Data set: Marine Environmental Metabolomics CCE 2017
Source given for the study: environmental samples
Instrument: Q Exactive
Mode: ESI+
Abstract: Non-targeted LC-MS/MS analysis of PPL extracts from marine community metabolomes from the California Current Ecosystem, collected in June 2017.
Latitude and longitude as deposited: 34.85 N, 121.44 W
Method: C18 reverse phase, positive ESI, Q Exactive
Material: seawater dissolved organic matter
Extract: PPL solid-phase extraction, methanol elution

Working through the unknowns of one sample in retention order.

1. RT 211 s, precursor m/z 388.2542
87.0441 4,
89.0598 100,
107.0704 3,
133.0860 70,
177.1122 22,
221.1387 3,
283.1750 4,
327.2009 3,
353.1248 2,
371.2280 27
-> Low-mass fragments fit 133.0860 C6H13O3+, 89.0598 C4H9O2+.

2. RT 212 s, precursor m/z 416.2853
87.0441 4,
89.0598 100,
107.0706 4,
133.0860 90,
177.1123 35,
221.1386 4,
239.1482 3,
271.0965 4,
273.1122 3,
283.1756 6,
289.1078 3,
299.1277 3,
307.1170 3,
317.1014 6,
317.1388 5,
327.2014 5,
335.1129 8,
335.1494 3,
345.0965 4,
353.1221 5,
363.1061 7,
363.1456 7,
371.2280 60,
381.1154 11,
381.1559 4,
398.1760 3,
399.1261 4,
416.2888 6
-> Low-mass fragments fit 133.0860 C6H13O3+, 89.0598 C4H9O2+.

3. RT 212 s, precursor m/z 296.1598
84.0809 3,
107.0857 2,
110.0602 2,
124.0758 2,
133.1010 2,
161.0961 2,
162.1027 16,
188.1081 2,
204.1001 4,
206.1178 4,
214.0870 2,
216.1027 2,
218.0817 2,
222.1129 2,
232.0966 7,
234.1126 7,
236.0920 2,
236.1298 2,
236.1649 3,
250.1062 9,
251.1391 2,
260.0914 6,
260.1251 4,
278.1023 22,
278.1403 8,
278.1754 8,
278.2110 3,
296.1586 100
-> Low-mass fragments fit 162.1027 C9H12N3+, 133.1010 C10H13+, 124.0758 C7H10NO+, 110.0602 C6H8NO+, 107.0857 C8H11+, 84.0809 C5H10N+.

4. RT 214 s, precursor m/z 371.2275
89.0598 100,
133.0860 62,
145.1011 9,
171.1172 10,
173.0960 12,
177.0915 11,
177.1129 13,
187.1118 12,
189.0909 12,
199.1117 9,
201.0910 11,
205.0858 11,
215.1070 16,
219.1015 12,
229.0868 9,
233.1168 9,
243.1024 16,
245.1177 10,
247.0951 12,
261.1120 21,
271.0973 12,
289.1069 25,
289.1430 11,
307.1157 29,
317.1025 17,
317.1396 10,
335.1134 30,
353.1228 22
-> Low-mass fragments fit 171.1172 C13H15+, 145.1011 C11H13+, 133.0860 C6H13O3+, 89.0598 C4H9O2+.

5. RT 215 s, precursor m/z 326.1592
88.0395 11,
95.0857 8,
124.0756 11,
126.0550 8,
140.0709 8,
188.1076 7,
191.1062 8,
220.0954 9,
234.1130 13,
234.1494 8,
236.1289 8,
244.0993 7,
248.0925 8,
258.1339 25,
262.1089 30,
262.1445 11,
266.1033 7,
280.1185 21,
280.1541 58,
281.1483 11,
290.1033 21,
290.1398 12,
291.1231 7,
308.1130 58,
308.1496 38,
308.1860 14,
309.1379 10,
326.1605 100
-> Low-mass fragments fit 140.0709 C7H10NO2+, 126.0550 C6H8NO2+, 124.0756 C7H10NO+, 95.0857 C7H11+, 88.0395 C3H6NO2+.

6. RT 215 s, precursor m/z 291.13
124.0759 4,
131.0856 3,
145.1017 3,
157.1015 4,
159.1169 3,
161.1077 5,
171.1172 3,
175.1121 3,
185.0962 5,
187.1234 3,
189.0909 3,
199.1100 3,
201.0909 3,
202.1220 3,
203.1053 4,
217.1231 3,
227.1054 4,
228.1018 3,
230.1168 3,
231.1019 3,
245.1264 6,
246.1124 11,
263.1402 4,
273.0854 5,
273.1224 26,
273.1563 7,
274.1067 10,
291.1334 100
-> Low-mass fragments fit 161.1077 C10H13N2+, 131.0856 C10H11+, 124.0759 C7H10NO+.

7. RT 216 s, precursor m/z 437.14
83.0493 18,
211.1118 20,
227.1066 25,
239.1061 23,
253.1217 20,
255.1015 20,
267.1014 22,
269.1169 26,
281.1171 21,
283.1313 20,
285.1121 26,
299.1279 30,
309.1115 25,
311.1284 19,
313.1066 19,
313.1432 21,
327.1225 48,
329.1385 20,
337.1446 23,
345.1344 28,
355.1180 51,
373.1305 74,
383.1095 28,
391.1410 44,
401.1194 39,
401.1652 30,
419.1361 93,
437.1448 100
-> Reads as metal adduct ion.

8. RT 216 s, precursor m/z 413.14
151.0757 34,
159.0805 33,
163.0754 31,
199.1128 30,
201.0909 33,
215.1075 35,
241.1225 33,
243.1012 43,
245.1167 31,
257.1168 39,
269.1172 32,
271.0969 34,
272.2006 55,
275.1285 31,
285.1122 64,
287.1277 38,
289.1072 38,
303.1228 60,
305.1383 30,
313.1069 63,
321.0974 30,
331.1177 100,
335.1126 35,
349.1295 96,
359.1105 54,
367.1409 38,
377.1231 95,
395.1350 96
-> Probably not a sample metabolite as such: calcium adduct ion, CaC14H31NO8S+. This scan alone may not settle the call.

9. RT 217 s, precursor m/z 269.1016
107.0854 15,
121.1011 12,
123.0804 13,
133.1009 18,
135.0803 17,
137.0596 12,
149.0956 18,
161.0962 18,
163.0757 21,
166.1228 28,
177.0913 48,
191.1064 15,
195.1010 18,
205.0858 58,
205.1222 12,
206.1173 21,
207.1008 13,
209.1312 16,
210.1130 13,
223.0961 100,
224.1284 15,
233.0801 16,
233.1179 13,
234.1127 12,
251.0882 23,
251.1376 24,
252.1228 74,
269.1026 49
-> Low-mass fragments fit 135.0803 C9H11O+, 133.1009 C10H13+, 123.0804 C8H11O+, 121.1011 C9H13+, 107.0854 C8H11+.

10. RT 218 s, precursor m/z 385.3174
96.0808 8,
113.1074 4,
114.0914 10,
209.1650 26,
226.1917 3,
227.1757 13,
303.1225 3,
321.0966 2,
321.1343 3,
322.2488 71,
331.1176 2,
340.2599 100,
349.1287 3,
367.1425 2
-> Low-mass fragments fit 114.0914 C6H12NO+, 96.0808 C6H10N+.

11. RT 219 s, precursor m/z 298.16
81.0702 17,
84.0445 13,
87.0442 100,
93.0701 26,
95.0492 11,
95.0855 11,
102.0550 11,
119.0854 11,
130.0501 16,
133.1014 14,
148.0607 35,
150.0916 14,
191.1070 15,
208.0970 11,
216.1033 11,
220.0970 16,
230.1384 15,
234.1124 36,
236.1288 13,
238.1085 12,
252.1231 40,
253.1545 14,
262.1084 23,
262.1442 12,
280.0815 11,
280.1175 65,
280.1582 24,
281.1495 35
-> Low-mass fragments fit 150.0916 C9H12NO+, 148.0607 C5H10NO4+, 133.1014 C10H13+, 119.0854 C9H11+, 102.0550 C4H8NO2+, 95.0855 C7H11+, 95.0492 C6H7O+, 93.0701 C7H9+, 87.0442 C4H7O2+, 84.0445 C4H6NO+, 81.0702 C6H9+.

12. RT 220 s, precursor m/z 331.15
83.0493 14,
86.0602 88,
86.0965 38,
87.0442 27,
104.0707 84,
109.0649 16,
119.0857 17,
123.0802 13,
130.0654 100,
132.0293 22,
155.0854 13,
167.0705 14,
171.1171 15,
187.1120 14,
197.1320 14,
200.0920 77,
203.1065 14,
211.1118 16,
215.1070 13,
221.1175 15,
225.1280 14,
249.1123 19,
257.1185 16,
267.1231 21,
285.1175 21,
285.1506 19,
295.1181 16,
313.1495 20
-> Low-mass fragments fit 171.1171 C13H15+, 167.0705 C9H11O3+, 155.0854 C12H11+, 130.0654 C9H8N+, 123.0802 C8H11O+, 119.0857 C9H11+, 109.0649 C7H9O+, 104.0707 C4H10NO2+, 87.0442 C4H7O2+, 86.0965 C5H12N+, 86.0602 C4H8NO+, 83.0493 C5H7O+.

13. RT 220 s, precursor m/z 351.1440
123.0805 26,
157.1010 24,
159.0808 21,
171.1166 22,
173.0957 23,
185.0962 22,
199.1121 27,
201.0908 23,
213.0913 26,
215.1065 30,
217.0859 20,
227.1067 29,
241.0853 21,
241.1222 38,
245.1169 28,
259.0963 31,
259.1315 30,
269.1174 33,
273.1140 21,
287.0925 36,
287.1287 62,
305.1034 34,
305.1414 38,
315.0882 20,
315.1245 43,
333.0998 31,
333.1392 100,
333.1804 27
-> Low-mass fragments fit 171.1166 C13H15+, 157.1010 C12H13+, 123.0805 C8H11O+.

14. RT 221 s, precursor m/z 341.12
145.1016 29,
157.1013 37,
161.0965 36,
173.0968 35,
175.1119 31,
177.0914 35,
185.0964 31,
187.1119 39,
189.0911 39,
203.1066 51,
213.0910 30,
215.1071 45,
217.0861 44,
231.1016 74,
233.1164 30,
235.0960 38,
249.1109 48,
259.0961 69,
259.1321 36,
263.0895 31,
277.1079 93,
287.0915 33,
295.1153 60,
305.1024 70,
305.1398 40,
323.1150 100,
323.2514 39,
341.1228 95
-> Probably not a sample metabolite as such: calcium adduct ion, CaC14H25N2O3S+.

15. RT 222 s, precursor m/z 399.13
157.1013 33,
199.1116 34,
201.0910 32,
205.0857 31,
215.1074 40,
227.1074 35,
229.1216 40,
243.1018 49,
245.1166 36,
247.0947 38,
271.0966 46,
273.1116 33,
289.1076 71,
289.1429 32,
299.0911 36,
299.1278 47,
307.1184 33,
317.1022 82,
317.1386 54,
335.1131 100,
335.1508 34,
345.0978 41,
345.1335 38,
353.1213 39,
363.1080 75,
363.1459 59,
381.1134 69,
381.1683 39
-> Probably not a sample metabolite as such: calcium adduct ion, CaC15H28O8Na+.

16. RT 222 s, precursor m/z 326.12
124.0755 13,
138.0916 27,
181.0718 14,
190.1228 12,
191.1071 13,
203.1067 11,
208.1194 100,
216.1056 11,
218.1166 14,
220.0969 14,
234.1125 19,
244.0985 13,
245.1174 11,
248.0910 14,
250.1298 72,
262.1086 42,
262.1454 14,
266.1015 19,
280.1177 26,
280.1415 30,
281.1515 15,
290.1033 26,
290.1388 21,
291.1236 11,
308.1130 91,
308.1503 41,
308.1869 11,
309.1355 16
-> Low-mass fragments fit 138.0916 C8H12NO+, 124.0755 C7H10NO+.

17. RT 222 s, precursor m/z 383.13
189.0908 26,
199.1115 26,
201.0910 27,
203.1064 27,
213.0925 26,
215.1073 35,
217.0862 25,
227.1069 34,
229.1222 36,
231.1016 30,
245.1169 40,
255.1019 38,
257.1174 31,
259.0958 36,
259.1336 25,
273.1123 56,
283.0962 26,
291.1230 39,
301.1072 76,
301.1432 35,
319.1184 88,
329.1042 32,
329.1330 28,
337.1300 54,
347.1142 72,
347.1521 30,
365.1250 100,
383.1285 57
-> Probably not a sample metabolite as such: calcium adduct ion, CaC18H28O4Cl+.

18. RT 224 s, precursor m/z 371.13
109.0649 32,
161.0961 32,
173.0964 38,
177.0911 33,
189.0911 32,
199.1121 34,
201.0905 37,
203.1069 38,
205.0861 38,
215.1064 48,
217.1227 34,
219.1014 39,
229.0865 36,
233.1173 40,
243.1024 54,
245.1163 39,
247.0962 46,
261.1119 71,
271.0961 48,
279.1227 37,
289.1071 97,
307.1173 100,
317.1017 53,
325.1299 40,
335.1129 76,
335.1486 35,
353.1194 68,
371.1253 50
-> Low-mass fragments fit 109.0649 C7H9O+.

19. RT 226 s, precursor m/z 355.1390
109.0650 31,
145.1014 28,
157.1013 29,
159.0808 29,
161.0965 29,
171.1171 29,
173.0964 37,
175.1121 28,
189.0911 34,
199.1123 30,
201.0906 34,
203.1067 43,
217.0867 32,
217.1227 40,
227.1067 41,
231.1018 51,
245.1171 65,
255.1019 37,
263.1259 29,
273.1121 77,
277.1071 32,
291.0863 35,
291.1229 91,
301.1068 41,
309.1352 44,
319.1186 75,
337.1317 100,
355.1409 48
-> Low-mass fragments fit 157.1013 C12H13+, 145.1014 C11H13+, 109.0650 C7H9O+.
